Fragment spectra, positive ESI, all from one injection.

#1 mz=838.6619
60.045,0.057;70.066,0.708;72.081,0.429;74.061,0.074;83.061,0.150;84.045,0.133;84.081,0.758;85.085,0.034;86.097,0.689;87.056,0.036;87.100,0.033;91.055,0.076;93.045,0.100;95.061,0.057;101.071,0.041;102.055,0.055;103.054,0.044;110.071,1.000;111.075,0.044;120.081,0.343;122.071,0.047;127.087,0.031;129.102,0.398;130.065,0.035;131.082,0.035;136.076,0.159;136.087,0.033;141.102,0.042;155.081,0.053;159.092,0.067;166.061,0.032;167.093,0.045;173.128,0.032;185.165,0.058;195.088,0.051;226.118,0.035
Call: Fragments with one fitting formula: 159.092 C10H11N2+, 120.081 C8H10N+, 110.071 C5H8N3+, 102.055 C4H8NO2+, 95.061 C5H7N2+, 93.045 C5H5N2+, 91.055 C7H7+, 86.097 C5H12N+, 84.081 C5H10N+, 84.045 C4H6NO+, 83.061 C4H7N2+, 74.061 C3H8NO+, 72.081 C4H10N+, 70.066 C4H8N+, 60.045 C2H6NO+. Possible markers: 120.081 (phenylalanine immonium), 110.071 (histidine immonium), 86.097 (leucine or isoleucine immonium). No formula scored well. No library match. It comes off at 146 s.

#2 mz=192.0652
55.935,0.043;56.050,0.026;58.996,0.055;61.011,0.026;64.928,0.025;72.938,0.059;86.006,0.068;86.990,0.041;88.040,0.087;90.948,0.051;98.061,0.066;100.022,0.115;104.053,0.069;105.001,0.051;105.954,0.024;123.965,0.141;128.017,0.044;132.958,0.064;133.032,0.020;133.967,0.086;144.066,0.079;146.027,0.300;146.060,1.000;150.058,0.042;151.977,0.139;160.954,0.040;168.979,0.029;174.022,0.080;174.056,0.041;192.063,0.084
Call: [M+H]+ of C10H9NO3; probably 5-hydroxyindole-3-acetic acid, O=C(O)Cc1c[nH]c2ccc(O)cc12 or a near isomer. Class: Indoles and derivatives. It comes off at 110 s.
Ranked candidates for C10H9NO3 [M+H]+: 0.37 5-hydroxyindole-3-acetic acid, O=C(O)Cc1c[nH]c2ccc(O)cc12; 0.07 (2-oxo-2,3-dihydro-1H-indol-3-yl)acetic acid, O=C(O)CC1C(O)=Nc2ccccc21; 0.56 other
Peaks: m/z 174.056 C10H8NO2+; m/z 146.060 C9H8NO+; m/z 88.040 C3H6NO2+

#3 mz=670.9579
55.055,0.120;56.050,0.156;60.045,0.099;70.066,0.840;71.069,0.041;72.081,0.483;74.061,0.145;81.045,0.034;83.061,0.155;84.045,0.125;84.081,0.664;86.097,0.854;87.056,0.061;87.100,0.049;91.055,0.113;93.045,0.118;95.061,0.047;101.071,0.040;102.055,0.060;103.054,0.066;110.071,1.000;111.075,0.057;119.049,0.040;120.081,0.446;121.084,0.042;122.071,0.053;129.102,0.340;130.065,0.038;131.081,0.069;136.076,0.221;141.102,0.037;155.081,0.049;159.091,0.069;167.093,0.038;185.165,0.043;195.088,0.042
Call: Fragments with one fitting formula: 159.091 C10H11N2+, 131.081 C5H11N2O2+, 122.071 C6H8N3+, 120.081 C8H10N+, 110.071 C5H8N3+, 103.054 C8H7+, 102.055 C4H8NO2+, 93.045 C5H5N2+, 91.055 C7H7+, 87.056 C3H7N2O+, 86.097 C5H12N+, 84.081 C5H10N+, 84.045 C4H6NO+, 83.061 C4H7N2+, 74.061 C3H8NO+, 72.081 C4H10N+, 70.066 C4H8N+, 60.045 C2H6NO+, 56.050 C3H6N+, 55.055 C4H7+. Possible markers: 120.081 (phenylalanine immonium), 110.071 (histidine immonium), 86.097 (leucine or isoleucine immonium). No formula scored well. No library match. It comes off at 146 s.

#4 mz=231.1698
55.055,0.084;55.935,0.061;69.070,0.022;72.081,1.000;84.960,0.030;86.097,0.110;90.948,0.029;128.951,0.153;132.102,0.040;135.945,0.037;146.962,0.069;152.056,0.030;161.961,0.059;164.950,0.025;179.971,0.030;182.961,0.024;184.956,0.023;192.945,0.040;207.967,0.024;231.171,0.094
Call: Tentatively ValylIsoleucine, CCC(C)C(NC(=O)C(N)C(C)C)C(=O)O or a related isomer (C11H22N2O3, [M+H]+). Class: Carboxylic acids and derivatives. It comes off at 103 s.
Ranked candidates for C11H22N2O3 [M+H]+: 0.10 ValylIsoleucine, CCC(C)C(NC(=O)C(N)C(C)C)C(=O)O; 0.08 Valylleucine, CC(C)CC(NC(=O)C(N)C(C)C)C(=O)O; 0.82 other
Peaks: m/z 231.171 C11H23N2O3+ precursor; m/z 86.097 C5H12N+; m/z 72.081 C4H10N+; m/z 55.055 C4H7+

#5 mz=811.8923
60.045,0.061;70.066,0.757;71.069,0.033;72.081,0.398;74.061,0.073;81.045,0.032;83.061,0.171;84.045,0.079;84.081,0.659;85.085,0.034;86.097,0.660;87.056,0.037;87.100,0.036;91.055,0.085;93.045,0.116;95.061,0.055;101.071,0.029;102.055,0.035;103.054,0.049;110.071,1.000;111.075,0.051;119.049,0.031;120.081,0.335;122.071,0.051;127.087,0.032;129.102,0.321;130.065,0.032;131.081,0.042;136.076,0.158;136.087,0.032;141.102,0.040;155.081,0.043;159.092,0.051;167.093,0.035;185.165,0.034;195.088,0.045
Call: Fragments with one fitting formula: 159.092 C10H11N2+, 122.071 C6H8N3+, 120.081 C8H10N+, 110.071 C5H8N3+, 95.061 C5H7N2+, 93.045 C5H5N2+, 91.055 C7H7+, 86.097 C5H12N+, 84.081 C5H10N+, 84.045 C4H6NO+, 83.061 C4H7N2+, 74.061 C3H8NO+, 72.081 C4H10N+, 70.066 C4H8N+, 60.045 C2H6NO+. Possible markers: 120.081 (phenylalanine immonium), 110.071 (histidine immonium), 86.097 (leucine or isoleucine immonium). No formula scored well. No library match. It comes off at 145 s.

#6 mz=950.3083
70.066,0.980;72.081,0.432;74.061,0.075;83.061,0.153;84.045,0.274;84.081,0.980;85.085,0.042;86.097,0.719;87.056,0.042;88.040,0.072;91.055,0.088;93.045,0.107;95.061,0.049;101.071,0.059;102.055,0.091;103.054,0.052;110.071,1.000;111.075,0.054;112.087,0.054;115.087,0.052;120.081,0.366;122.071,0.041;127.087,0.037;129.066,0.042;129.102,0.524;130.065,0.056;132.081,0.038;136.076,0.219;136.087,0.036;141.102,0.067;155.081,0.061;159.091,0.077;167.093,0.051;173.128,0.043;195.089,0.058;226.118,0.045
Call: Fragments with one fitting formula: 159.091 C10H11N2+, 130.065 C9H8N+, 120.081 C8H10N+, 115.087 C5H11N2O+, 112.087 C5H10N3+, 110.071 C5H8N3+, 103.054 C8H7+, 102.055 C4H8NO2+, 101.071 C4H9N2O+, 93.045 C5H5N2+, 91.055 C7H7+, 88.040 C3H6NO2+, 86.097 C5H12N+, 84.081 C5H10N+, 84.045 C4H6NO+, 83.061 C4H7N2+, 74.061 C3H8NO+, 72.081 C4H10N+, 70.066 C4H8N+. Possible markers: 120.081 (phenylalanine immonium), 110.071 (histidine immonium), 86.097 (leucine or isoleucine immonium). No formula scored well. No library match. It comes off at 145 s.

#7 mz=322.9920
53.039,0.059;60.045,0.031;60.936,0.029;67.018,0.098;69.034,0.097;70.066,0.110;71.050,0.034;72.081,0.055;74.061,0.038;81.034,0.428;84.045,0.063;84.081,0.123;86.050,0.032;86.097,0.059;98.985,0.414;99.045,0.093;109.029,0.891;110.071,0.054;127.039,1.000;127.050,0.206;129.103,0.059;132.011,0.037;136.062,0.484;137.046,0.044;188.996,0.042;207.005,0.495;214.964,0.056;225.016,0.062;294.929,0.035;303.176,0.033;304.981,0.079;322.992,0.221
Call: Fragments with one fitting formula: 127.050 C5H7N2O2+, 110.071 C5H8N3+, 99.045 C5H7O2+, 86.097 C5H12N+, 84.081 C5H10N+, 84.045 C4H6NO+, 81.034 C5H5O+, 72.081 C4H10N+, 70.066 C4H8N+, 69.034 C4H5O+, 67.018 C4H3O+, 53.039 C4H5+. No formula scored well. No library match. It comes off at 82 s.

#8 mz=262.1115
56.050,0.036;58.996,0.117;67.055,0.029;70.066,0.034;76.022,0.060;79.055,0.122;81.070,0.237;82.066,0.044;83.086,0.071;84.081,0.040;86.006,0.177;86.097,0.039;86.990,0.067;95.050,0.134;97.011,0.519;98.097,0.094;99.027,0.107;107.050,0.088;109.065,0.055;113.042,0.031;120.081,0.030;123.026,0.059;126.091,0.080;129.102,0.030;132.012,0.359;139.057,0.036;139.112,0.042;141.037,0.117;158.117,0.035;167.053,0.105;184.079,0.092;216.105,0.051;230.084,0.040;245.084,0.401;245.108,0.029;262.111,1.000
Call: C11H20NO4S+; most likely C11H19NO4S as [M+H]+. No structure assigned. Class: Carboxylic acids and derivatives. It comes off at 137 s.
Ranked candidates for C11H19NO4S [M+H]+: 0.19 COC(=O)CCCCCC1NC(C(=O)O)CS1 (in silico); 0.81 other
Peaks: m/z 262.111 C11H20NO4S+ precursor; m/z 245.084 C11H17O4S+; m/z 216.105 C10H18NO2S+; m/z 184.079 C9H14NOS+; m/z 167.053 C9H11OS+; m/z 158.117 C8H16NO2+; m/z 141.037 C7H9OS+; m/z 139.112 C9H15O+; m/z 139.057 C8H11S+; m/z 132.012 C4H6NO2S+; m/z 126.091 C7H12NO+; m/z 123.026 C7H7S+; m/z 120.081 C8H10N+; m/z 113.042 C6H9S+; m/z 109.065 C7H9O+; m/z 107.050 C7H7O+; m/z 99.027 C5H7S+; m/z 98.097 C6H12N+; m/z 97.011 C5H5S+; m/z 95.050 C6H7O+; m/z 86.990 C3H3OS+; m/z 86.097 C5H12N+; m/z 86.006 C3H4NS+; m/z 84.081 C5H10N+; m/z 83.086 C6H11+; m/z 82.066 C5H8N+; m/z 81.070 C6H9+; m/z 79.055 C6H7+; m/z 76.022 C2H6NS+; m/z 70.066 C4H8N+; m/z 67.055 C5H7+; m/z 58.996 C2H3S+; m/z 56.050 C3H6N+

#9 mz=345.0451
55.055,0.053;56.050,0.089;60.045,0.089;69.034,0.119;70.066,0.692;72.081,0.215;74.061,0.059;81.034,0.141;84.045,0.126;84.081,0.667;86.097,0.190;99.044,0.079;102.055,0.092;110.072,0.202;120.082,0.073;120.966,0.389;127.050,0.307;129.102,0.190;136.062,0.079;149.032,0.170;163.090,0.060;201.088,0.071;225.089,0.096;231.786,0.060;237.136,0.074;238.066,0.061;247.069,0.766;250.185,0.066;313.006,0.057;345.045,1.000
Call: Losses from the precursor: H3PO4 to 247.069. Tentative formulas, best first: C10H15N2NaO8P+ 0.83. The first would be C10H15N2O8P as [M+Na]+. If C10H15N2NaO8P+: main product ions: 247.069 C10H12N2NaO4+, 201.088 C8H13N2O4+, 149.032 C5H6N2NaO2+, 129.102 C6H13N2O+, 127.050 C5H7N2O2+, 102.055 C4H8NO2+, 99.044 C5H7O2+, 86.097 C5H12N+, 84.081 C5H10N+, 84.045 C4H6NO+, 81.034 C5H5O+, 74.061 C3H8NO+, 72.081 C4H10N+, 70.066 C4H8N+, 69.034 C4H5O+, 60.045 C2H6NO+, 56.050 C3H6N+, 55.055 C4H7+. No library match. It comes off at 117 s.

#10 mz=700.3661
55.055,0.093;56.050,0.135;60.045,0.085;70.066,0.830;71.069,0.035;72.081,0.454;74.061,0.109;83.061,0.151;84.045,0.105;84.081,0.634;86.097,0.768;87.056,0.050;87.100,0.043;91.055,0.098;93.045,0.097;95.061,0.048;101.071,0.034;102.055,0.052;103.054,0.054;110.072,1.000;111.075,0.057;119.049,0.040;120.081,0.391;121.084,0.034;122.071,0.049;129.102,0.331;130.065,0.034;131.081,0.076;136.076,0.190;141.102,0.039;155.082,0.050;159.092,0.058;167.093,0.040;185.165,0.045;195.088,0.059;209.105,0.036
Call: Fragments with one fitting formula: 159.092 C10H11N2+, 131.081 C5H11N2O2+, 120.081 C8H10N+, 110.072 C5H8N3+, 103.054 C8H7+, 102.055 C4H8NO2+, 93.045 C5H5N2+, 91.055 C7H7+, 87.056 C3H7N2O+, 86.097 C5H12N+, 84.081 C5H10N+, 84.045 C4H6NO+, 83.061 C4H7N2+, 74.061 C3H8NO+, 72.081 C4H10N+, 70.066 C4H8N+, 60.045 C2H6NO+, 56.050 C3H6N+, 55.055 C4H7+. Possible markers: 120.081 (phenylalanine immonium), 110.072 (histidine immonium), 86.097 (leucine or isoleucine immonium). Tentative formulas, best first: C37H49F3N5O5+ 0.16. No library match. It comes off at 145 s.

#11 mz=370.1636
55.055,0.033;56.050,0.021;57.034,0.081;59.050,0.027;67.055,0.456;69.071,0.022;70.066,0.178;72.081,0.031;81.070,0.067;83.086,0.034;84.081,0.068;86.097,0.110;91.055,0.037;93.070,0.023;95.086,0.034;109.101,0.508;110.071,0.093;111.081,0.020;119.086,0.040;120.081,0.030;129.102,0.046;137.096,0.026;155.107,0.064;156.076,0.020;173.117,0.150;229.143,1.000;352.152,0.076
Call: Tentatively the lipid LPE 9:1;O (C14H28NO8P, [M+H]+). It comes off at 134 s.
Peaks: m/z 352.152 C14H27NO7P+; m/z 229.143 C12H21O4+; m/z 173.117 C9H17O3+; m/z 155.107 C9H15O2+; m/z 119.086 C9H11+; m/z 109.101 C8H13+; m/z 86.097 C5H12N+; m/z 84.081 C5H10N+; m/z 81.070 C6H9+; m/z 70.066 C4H8N+; m/z 67.055 C5H7+; m/z 57.034 C3H5O+

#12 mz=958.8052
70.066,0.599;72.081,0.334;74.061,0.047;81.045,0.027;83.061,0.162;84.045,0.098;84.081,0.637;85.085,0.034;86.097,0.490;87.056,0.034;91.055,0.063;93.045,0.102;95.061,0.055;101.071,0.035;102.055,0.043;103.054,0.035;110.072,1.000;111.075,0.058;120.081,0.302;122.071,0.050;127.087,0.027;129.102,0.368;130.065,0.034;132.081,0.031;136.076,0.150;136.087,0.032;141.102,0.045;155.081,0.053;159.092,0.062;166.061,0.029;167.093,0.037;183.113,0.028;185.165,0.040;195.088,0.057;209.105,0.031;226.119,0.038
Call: Fragments with one fitting formula: 159.092 C10H11N2+, 122.071 C6H8N3+, 120.081 C8H10N+, 110.072 C5H8N3+, 95.061 C5H7N2+, 93.045 C5H5N2+, 91.055 C7H7+, 86.097 C5H12N+, 84.081 C5H10N+, 84.045 C4H6NO+, 83.061 C4H7N2+, 72.081 C4H10N+, 70.066 C4H8N+. Possible markers: 120.081 (phenylalanine immonium), 110.072 (histidine immonium), 86.097 (leucine or isoleucine immonium). No formula scored well. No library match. It comes off at 145 s.

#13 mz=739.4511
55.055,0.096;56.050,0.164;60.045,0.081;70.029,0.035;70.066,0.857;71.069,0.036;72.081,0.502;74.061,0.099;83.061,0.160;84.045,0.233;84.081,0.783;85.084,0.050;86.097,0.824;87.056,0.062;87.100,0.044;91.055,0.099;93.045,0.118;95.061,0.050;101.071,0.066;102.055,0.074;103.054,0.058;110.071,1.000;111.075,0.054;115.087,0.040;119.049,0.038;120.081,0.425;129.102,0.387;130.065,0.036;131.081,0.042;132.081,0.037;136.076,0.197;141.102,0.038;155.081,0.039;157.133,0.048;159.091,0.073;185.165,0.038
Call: Fragments with one fitting formula: 159.091 C10H11N2+, 120.081 C8H10N+, 110.071 C5H8N3+, 103.054 C8H7+, 102.055 C4H8NO2+, 101.071 C4H9N2O+, 95.061 C5H7N2+, 93.045 C5H5N2+, 91.055 C7H7+, 87.056 C3H7N2O+, 86.097 C5H12N+, 84.081 C5H10N+, 84.045 C4H6NO+, 83.061 C4H7N2+, 74.061 C3H8NO+, 72.081 C4H10N+, 70.066 C4H8N+, 60.045 C2H6NO+, 56.050 C3H6N+, 55.055 C4H7+. Possible markers: 120.081 (phenylalanine immonium), 110.071 (histidine immonium), 86.097 (leucine or isoleucine immonium). No formula scored well. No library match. It comes off at 146 s.

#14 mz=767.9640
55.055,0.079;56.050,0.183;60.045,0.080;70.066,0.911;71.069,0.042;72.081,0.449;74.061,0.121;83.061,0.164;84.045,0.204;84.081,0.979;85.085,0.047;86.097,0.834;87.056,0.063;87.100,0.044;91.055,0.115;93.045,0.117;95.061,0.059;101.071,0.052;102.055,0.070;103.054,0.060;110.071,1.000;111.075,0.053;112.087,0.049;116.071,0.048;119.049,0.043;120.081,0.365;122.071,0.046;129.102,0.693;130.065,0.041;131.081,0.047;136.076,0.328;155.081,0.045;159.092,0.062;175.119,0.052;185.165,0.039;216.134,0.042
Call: Fragments with one fitting formula: 159.092 C10H11N2+, 120.081 C8H10N+, 110.071 C5H8N3+, 103.054 C8H7+, 102.055 C4H8NO2+, 101.071 C4H9N2O+, 95.061 C5H7N2+, 93.045 C5H5N2+, 91.055 C7H7+, 87.056 C3H7N2O+, 86.097 C5H12N+, 84.081 C5H10N+, 84.045 C4H6NO+, 83.061 C4H7N2+, 74.061 C3H8NO+, 72.081 C4H10N+, 70.066 C4H8N+, 60.045 C2H6NO+, 56.050 C3H6N+, 55.055 C4H7+. Possible markers: 120.081 (phenylalanine immonium), 110.071 (histidine immonium), 86.097 (leucine or isoleucine immonium). No formula scored well. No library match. It comes off at 143 s.

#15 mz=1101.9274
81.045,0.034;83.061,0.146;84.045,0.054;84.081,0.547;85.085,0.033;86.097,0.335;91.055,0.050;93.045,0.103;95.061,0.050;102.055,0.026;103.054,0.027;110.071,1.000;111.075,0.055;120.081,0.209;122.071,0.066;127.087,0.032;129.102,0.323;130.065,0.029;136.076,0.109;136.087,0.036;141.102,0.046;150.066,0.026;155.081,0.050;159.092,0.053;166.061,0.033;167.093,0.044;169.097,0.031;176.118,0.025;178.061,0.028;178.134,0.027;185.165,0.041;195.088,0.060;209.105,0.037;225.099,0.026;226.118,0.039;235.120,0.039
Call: Fragments with one fitting formula: 159.092 C10H11N2+, 122.071 C6H8N3+, 120.081 C8H10N+, 110.071 C5H8N3+, 95.061 C5H7N2+, 93.045 C5H5N2+, 86.097 C5H12N+, 84.081 C5H10N+, 84.045 C4H6NO+, 83.061 C4H7N2+. Possible markers: 120.081 (phenylalanine immonium), 110.071 (histidine immonium), 86.097 (leucine or isoleucine immonium). No formula scored well. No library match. It comes off at 144 s.

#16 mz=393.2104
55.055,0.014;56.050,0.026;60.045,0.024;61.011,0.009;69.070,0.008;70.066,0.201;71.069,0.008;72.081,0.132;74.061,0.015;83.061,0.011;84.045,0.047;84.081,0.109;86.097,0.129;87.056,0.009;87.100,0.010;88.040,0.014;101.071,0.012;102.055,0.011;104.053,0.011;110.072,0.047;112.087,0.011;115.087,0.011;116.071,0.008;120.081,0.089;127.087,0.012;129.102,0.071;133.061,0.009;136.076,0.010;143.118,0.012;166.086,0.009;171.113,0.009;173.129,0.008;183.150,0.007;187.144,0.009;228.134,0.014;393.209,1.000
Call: Fragments with one fitting formula: 120.081 C8H10N+, 115.087 C5H11N2O+, 112.087 C5H10N3+, 110.072 C5H8N3+, 102.055 C4H8NO2+, 101.071 C4H9N2O+, 88.040 C3H6NO2+, 86.097 C5H12N+, 84.081 C5H10N+, 84.045 C4H6NO+, 83.061 C4H7N2+, 74.061 C3H8NO+, 72.081 C4H10N+, 70.066 C4H8N+, 60.045 C2H6NO+, 56.050 C3H6N+, 55.055 C4H7+. Possible markers: 120.081 (phenylalanine immonium), 110.072 (histidine immonium), 86.097 (leucine or isoleucine immonium). No formula scored well. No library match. It comes off at 134 s.

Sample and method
Species: Golden Syrian hamster
Mass spectrometer: Q Exactive Plus
Preparation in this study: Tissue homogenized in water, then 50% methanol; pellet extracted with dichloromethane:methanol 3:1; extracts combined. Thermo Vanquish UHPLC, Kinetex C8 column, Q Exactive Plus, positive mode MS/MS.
Treatment: no antibiotics
Material: spleen
Method: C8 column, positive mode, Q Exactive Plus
Health: uninfected
Study: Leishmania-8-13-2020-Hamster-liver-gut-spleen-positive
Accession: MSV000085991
